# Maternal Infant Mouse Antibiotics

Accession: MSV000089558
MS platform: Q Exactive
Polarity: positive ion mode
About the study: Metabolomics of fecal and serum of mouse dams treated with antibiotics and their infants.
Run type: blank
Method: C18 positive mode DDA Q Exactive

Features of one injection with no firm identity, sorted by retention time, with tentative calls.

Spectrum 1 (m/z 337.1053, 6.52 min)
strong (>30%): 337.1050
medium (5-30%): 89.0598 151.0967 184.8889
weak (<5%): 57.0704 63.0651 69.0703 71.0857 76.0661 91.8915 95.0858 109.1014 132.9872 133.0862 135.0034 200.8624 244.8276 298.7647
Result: Best ion formula, uncertain: C18H18NaO5+. This scan alone may not settle the call.

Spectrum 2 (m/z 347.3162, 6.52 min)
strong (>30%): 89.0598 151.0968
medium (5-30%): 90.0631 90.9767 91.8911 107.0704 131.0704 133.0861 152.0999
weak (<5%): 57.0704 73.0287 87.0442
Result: Assigned ions: 151.0968 C6H15O4+, 131.0704 C6H11O3+, 107.0704 C4H11O3+. Likely 2-[2-(2-tetradecoxyethoxy)ethoxy]ethanol, CCCCCCCCCCCCCCOCCOCCOCCO or a close isomer (C20H42O4, [M+H]+). Class: Organooxygen compounds. Estimated probability 0.74.
Chance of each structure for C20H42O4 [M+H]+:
  2-[2-(2-tetradecoxyethoxy)ethoxy]ethanol, CCCCCCCCCCCCCCOCCOCCOCCO (74%)
  other (26%)

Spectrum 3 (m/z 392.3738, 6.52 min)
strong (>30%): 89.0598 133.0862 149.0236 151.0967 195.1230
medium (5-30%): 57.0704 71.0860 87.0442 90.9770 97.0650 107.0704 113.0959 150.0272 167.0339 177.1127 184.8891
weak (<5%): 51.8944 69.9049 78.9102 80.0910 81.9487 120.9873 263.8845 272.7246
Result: Fragment formulas: 151.0967 C6H15O4+, 87.0442 C4H7O2+, 71.0860 C5H11+, 57.0704 C4H9+. [M+NH4]+ of C22H46O4; a weak lead is 2-[2-(2-hexadecoxyethoxy)ethoxy]ethanol, CCCCCCCCCCCCCCCCOCCOCCOCCO or something close to it. Estimated probability 0.54.
Chance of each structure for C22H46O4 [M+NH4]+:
  2-[2-(2-hexadecoxyethoxy)ethoxy]ethanol, CCCCCCCCCCCCCCCCOCCOCCOCCO (54%)
  other (46%)

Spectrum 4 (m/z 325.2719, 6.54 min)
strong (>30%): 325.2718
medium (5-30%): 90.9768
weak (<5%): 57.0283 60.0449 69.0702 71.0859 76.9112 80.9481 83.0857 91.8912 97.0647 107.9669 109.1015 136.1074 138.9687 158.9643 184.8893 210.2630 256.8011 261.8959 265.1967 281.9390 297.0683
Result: Best ion formula, uncertain: C18H38NaO3+. This ion alone may not settle the call.

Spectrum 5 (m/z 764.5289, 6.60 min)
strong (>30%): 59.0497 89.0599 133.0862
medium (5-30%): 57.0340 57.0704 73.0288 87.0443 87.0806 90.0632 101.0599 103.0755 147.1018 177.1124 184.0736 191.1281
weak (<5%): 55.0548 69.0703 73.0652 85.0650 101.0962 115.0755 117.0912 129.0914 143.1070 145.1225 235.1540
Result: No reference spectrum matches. No confident formula. Fragments with one fitting formula: 147.1018 C7H15O3+, 133.0862 C6H13O3+, 103.0755 C5H11O2+, 101.0599 C5H9O2+, 89.0599 C4H9O2+, 87.0443 C4H7O2+, 73.0288 C3H5O2+, 59.0497 C3H7O+. Possible markers: 133.0862 (polyethylene glycol unit), 89.0599 (polyethylene glycol unit).

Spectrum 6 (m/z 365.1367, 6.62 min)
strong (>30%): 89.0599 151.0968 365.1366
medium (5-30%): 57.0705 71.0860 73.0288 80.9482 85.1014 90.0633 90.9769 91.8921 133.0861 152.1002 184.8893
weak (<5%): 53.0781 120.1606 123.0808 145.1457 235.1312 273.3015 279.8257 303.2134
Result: [M+Na]+ of C20H22O5; best candidate, uncertain: Di(propylene glycol) dibenzoate, CC(COCC(C)OC(=O)c1ccccc1)OC(=O)c1ccccc1. Class: Benzene and substituted derivatives. This ion alone may not settle the call. Estimated probability 0.57.

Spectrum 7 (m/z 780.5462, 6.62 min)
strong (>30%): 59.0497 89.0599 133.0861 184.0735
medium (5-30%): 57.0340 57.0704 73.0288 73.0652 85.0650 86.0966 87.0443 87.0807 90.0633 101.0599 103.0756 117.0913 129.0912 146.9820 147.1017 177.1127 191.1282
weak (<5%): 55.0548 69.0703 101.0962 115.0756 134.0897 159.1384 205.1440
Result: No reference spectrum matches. No confident formula. Fragments with one fitting formula: 147.1017 C7H15O3+, 133.0861 C6H13O3+, 103.0756 C5H11O2+, 101.0599 C5H9O2+, 89.0599 C4H9O2+, 87.0443 C4H7O2+, 73.0288 C3H5O2+, 59.0497 C3H7O+. Possible markers: 133.0861 (polyethylene glycol unit), 89.0599 (polyethylene glycol unit).

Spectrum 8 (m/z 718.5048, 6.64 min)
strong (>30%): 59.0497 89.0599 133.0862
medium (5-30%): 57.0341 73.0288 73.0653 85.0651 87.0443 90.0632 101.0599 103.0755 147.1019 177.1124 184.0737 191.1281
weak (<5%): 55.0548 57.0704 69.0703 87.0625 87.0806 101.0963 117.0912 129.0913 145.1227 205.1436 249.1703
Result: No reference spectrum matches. Formula candidates: C38H73NO9P+ (97% of fragment height). Fragments with one fitting formula: 147.1019 C7H15O3+, 133.0862 C6H13O3+, 103.0755 C5H11O2+, 101.0599 C5H9O2+, 89.0599 C4H9O2+, 87.0443 C4H7O2+, 73.0288 C3H5O2+, 59.0497 C3H7O+. Possible markers: 133.0862 (polyethylene glycol unit), 89.0599 (polyethylene glycol unit).
